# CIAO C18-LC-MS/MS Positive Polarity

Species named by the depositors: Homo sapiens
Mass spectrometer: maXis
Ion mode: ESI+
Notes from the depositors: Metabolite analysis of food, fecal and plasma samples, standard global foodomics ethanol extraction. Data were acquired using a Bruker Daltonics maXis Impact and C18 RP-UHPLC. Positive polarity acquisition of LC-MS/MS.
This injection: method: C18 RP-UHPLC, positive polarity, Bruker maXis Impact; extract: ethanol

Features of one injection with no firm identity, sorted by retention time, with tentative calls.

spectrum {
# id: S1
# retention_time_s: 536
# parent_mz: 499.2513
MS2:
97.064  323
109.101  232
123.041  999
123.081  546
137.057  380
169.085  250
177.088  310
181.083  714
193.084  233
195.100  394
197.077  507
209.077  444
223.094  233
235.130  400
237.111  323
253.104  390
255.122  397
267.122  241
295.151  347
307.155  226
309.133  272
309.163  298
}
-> Low-mass fragments fit 109.101 C8H13+, 97.064 C6H9O+.

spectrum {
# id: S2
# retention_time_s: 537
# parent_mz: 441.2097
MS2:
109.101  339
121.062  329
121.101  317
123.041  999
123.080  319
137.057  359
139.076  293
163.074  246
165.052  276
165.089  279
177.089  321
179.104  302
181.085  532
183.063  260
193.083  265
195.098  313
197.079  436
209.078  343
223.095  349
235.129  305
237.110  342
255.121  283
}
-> Likely formula C20H34O9 ([M+Na]+, ion C20H34NaO9+). A better scan would help confirm this. (p = 0.73).
Assigned peaks: 109.101: C8H13+; 121.062: C6H10NaO+; 139.076: C8H11O2+; 165.052: C7H10NaO3+; 179.104: C9H16NaO2+; 183.063: C7H12NaO4+; 193.083: C9H14NaO3+; 223.095: C12H15O4+; 235.129: C12H20NaO3+

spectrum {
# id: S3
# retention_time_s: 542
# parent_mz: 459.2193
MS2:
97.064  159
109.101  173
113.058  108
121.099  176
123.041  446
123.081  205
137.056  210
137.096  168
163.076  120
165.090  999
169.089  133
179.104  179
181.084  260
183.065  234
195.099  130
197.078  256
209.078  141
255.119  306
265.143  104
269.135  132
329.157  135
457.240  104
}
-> Tentative composition C20H36NaO10+. This ion alone may not settle the call. (p = 0.51).
Assigned peaks: 97.064: C6H9O+; 109.101: C8H13+; 113.058: C4H10NaO2+; 137.096: C9H13O+; 163.076: C10H11O2+; 165.090: C10H13O2+; 179.104: C9H16NaO2+; 183.065: C9H11O4+; 269.135: C12H22NaO5+; 329.157: C14H26NaO7+

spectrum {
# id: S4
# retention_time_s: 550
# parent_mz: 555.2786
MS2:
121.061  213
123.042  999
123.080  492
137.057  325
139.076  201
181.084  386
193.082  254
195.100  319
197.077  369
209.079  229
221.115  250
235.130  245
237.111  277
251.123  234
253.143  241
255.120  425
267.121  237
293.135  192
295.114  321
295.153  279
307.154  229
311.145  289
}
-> Unassigned.

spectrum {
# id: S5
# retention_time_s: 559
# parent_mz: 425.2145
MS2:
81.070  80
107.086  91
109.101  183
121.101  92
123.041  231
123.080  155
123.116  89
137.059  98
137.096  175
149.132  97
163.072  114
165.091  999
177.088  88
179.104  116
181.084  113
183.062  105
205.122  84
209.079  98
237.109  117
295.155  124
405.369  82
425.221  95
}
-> Tentative composition C20H34NaO8+. This ion alone may not settle the call. (p = 0.53).
Assigned peaks: 81.070: C6H9+; 107.086: C8H11+; 109.101: C8H13+; 137.096: C9H13O+; 149.132: C11H17+; 163.072: C8H12NaO2+; 165.091: C10H13O2+; 177.088: C9H14NaO2+; 179.104: C9H16NaO2+; 183.062: C7H12NaO4+; 205.122: C13H17O2+

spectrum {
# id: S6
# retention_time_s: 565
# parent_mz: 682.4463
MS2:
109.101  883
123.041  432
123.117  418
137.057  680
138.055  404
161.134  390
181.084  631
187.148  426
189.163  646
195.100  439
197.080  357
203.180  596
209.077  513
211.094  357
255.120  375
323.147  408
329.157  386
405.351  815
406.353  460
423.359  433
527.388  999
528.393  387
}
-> Low-mass fragments fit 138.055 C7H8NO2+, 123.117 C9H15+, 109.101 C8H13+.

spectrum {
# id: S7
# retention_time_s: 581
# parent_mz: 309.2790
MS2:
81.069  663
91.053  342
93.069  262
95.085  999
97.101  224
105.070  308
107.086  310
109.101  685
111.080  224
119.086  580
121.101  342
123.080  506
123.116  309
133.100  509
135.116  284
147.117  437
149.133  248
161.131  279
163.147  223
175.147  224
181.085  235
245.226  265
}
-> Tentatively the lipid FA 18:2 ethyl ester (C20H36O2, [M+H]+). (p = 0.65).
Assigned peaks: 81.069: C6H9+; 91.053: C7H7+; 93.069: C7H9+; 95.085: C7H11+; 97.101: C7H13+; 105.070: C8H9+; 107.086: C8H11+; 109.101: C8H13+; 111.080: C7H11O+; 119.086: C9H11+; 123.116: C9H15+; 133.100: C10H13+; 135.116: C10H15+; 147.117: C11H15+; 149.133: C11H17+; 161.131: C12H17+; 245.226: C18H29+ (C2H8O2 lost)

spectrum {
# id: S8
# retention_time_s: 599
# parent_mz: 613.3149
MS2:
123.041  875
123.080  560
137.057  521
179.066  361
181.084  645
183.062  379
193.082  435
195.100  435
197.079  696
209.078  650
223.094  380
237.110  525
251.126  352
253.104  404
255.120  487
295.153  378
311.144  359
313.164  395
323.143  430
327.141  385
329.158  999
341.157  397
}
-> Not annotated.

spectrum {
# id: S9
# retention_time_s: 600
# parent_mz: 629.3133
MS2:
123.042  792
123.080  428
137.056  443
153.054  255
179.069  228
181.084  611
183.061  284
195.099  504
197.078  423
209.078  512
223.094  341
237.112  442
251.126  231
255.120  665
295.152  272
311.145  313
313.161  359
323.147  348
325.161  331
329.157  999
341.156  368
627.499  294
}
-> Unassigned.

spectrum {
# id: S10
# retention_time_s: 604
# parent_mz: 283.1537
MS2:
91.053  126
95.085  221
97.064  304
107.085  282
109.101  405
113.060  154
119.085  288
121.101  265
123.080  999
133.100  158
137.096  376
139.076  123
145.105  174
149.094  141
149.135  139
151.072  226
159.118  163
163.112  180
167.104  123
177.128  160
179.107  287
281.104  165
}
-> [M+H]+ of C15H22O5, probably artemisinin, CC1CCC2C(C)C(=O)OC3OC4(C)CCC1C32OO4. (p = 0.70).
Assigned peaks: 91.053: C7H7+; 95.085: C7H11+; 97.064: C6H9O+; 107.085: C8H11+; 109.101: C8H13+; 113.060: C6H9O2+; 119.085: C9H11+; 133.100: C10H13+; 137.096: C9H13O+; 179.107: C11H15O2+
Candidates for C15H22O5 [M+H]+, with the chance of each: artemisinin, CC1CCC2C(C)C(=O)OC3OC4(C)CCC1C32OO4, p=0.70; CC1CCC2CC(=O)OC3(C)OC4(C)CCC1C23OO4, p=0.05; CC1CCC23OOC(C)(O2)C2OC3(C1)C(C)C(=O)C2C, p=0.04; CC1COC2OC3(C)CCC4C(C)C(=O)CC1C24OO3, p=0.03; something else, p=0.18

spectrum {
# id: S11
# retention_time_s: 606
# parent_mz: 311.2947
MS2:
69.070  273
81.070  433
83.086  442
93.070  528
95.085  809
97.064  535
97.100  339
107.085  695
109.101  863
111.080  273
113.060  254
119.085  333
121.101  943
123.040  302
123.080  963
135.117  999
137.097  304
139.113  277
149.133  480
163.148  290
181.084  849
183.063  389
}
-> Likely formula C20H38O2 ([M+H]+, ion C20H39O2+). (p = 0.74).
Assigned peaks: 69.070: C5H9+; 81.070: C6H9+; 83.086: C6H11+; 93.070: C7H9+; 95.085: C7H11+; 97.064: C6H9O+; 97.100: C7H13+; 107.085: C8H11+; 109.101: C8H13+; 111.080: C7H11O+; 113.060: C6H9O2+; 119.085: C9H11+; 135.117: C10H15+; 137.097: C9H13O+; 149.133: C11H17+; 163.148: C12H19+

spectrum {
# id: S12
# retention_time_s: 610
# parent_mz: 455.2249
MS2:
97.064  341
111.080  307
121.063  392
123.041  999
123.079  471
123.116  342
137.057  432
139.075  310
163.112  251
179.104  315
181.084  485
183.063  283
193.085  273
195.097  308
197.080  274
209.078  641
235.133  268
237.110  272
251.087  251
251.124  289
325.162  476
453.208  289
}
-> Likely formula C21H36O9 ([M+Na]+, ion C21H36NaO9+). A better scan would help confirm this. (p = 0.82).
Assigned peaks: 97.064: C6H9O+; 111.080: C7H11O+; 121.063: C6H10NaO+; 123.116: C9H15+; 139.075: C8H11O2+; 163.112: C11H15O+; 179.104: C9H16NaO2+; 183.063: C7H12NaO4+; 193.085: C11H13O3+; 235.133: C14H19O3+; 251.124: C12H20NaO4+; 325.162: C15H26NaO6+

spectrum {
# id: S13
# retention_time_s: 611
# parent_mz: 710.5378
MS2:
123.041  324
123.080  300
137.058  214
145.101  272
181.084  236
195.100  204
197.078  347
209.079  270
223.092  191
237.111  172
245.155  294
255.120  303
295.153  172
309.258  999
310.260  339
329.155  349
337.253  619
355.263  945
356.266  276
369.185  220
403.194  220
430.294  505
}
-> The ion is C44H72NO6+. A better scan would help confirm this.

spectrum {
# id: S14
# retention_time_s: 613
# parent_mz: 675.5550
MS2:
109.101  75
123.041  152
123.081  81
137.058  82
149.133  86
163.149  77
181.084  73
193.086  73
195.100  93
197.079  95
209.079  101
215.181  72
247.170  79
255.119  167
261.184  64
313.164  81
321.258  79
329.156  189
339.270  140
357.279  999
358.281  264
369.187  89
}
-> Tentative composition C42H75O6+. A better scan would help confirm this.

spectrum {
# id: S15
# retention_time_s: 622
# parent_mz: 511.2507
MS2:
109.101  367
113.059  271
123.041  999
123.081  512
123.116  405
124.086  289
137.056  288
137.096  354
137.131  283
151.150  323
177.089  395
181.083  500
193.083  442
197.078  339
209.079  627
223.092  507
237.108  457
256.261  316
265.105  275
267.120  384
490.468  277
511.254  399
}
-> Low-mass fragments fit 137.096 C9H13O+, 123.116 C9H15+, 113.059 C6H9O2+, 109.101 C8H13+.

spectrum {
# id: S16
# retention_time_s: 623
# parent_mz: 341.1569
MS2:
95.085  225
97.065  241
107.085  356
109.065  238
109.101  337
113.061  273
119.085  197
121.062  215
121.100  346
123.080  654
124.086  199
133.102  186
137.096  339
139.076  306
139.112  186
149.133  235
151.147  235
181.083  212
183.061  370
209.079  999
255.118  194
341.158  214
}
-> Tentative composition C15H26NaO7+. This ion alone may not settle the call. (p = 0.69).
Assigned peaks: 95.085: C7H11+; 97.065: C6H9O+; 107.085: C8H11+; 109.065: C7H9O+; 109.101: C8H13+; 119.085: C9H11+; 121.062: C6H10NaO+; 133.102: C10H13+; 137.096: C9H13O+; 139.076: C8H11O2+; 139.112: C9H15O+; 149.133: C11H17+; 151.147: C11H19+; 341.158: C15H26NaO7+ precursor

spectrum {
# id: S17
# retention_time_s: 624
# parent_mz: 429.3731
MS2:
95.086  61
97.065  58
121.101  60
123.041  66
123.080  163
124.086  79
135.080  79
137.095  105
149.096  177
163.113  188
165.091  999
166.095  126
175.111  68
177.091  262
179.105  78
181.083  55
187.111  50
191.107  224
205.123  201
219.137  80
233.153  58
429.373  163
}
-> Tentative composition C29H49O2+. (p = 0.58).
Assigned peaks: 95.086: C7H11+; 97.065: C6H9O+; 135.080: C9H11O+; 149.096: C10H13O+; 165.091: C10H13O2+; 175.111: C12H15O+; 177.091: C11H13O2+; 187.111: C13H15O+; 191.107: C12H15O2+; 219.137: C14H19O2+; 233.153: C15H21O2+; 429.373: C29H49O2+ precursor
Candidates, with the chance of each: Cc1c(C)c2c(c(C)c1O)C=CC(C)(CCCC(C)CCCC(C)CCCC(C)C)O2 as [M+H]+, p=0.30; Tocopherylquinone, CC1=C(C)C(=O)C(CCC(C)(O)CCCC(C)CCCC(C)CCCC(C)C)=C(C)C1=O as [M+H-H2O]+, p=0.07; something else, p=0.63

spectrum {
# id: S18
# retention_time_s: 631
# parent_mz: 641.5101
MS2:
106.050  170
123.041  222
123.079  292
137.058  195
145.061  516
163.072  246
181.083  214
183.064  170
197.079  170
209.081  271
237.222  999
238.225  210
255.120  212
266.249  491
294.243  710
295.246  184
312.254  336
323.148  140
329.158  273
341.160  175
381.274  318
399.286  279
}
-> The ion is C36H69N2O7+.

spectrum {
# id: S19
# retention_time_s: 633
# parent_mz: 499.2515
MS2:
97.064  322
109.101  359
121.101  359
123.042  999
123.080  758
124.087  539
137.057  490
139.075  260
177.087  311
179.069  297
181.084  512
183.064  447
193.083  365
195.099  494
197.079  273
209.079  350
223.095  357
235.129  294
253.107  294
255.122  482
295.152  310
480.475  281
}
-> Tentative composition C23H40NaO10+. (p = 0.56).
Assigned peaks: 97.064: C6H9O+; 109.101: C8H13+; 139.075: C8H11O2+; 193.083: C9H14NaO3+; 235.129: C12H20NaO3+; 253.107: C13H17O5+; 295.152: C14H24NaO5+

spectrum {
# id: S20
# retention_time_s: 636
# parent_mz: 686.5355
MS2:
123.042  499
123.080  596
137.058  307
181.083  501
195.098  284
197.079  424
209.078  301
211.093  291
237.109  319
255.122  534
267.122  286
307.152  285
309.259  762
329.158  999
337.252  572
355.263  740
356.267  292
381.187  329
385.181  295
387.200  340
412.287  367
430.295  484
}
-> Likely formula C42H71NO6 ([M+H]+, ion C42H72NO6+).

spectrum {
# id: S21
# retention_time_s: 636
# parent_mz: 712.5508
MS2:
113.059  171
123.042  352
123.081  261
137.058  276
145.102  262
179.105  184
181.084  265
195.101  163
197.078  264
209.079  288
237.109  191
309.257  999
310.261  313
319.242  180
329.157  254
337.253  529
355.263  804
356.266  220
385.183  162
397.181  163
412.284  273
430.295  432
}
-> Tentative composition C44H74NO6+. A better scan would help confirm this.

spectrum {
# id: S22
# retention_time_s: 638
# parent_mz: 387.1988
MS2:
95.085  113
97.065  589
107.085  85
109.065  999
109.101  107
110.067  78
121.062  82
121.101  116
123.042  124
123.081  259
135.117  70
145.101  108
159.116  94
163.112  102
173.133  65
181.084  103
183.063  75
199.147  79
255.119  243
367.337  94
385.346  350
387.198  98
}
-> Likely formula C17H32O8 ([M+Na]+, ion C17H32NaO8+). A better scan would help confirm this. (p = 0.71).
Assigned peaks: 95.085: C7H11+; 97.065: C6H9O+; 107.085: C8H11+; 109.065: C7H9O+; 109.101: C8H13+; 121.062: C6H10NaO+; 135.117: C10H15+; 145.101: C11H13+; 159.116: C12H15+; 163.112: C11H15O+; 173.133: C13H17+; 183.063: C7H12NaO4+; 199.147: C15H19+; 387.198: C17H32NaO8+ precursor
